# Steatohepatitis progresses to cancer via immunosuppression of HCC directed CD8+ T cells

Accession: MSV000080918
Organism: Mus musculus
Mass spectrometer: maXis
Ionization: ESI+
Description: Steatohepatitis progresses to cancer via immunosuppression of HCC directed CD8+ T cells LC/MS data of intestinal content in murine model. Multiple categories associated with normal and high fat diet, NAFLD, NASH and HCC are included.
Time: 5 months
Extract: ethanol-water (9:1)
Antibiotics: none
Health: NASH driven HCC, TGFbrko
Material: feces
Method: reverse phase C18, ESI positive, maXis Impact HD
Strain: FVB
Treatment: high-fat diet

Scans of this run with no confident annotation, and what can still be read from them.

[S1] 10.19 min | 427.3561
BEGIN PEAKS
95.086	12 C7H11+
137.135	10
149.096	13 C10H13O+
163.109	6
165.090	100 C10H13O2+
166.092	6
177.092	8 C11H13O2+
191.105	9
315.238	6
331.261	9
358.284	6
360.692	7
371.304	7
393.158	11
399.321	6
425.287	35
425.376	7
427.358	49 C29H47O2+ precursor
END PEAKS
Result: C29H47O2+; most likely C29H46O2 as [M+H]+. No structure assigned. Likely class: Prenol lipids. Estimated probability 0.87.
Candidates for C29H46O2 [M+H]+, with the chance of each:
CC(C)=CCCC(C)=CCCC(C)CCCC1(C)CCc2c(C)c(O)c(C)c(C)c2O1 21%
Cc1c(C)c2c(c(C)c1O)CCC(C)(CCCC(C)CC=CC(C)C=CCC(C)C)O2 11%
CC(C)=CCCC(C)CCCC(C)=CCCC1(C)CCc2c(C)c(O)c(C)c(C)c2O1 (in silico) 3%
none of these 65%

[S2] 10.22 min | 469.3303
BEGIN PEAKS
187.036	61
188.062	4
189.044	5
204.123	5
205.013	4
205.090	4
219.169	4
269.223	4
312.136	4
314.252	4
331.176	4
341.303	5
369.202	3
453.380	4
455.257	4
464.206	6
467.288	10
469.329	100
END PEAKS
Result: Best ion formula, uncertain: C30H45O4+.

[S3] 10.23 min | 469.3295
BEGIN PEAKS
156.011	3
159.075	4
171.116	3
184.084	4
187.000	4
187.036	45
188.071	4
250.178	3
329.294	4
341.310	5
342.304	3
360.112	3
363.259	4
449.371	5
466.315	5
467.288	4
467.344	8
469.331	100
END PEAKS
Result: Best ion formula, uncertain: C30H45O4+. A better scan would help confirm this.
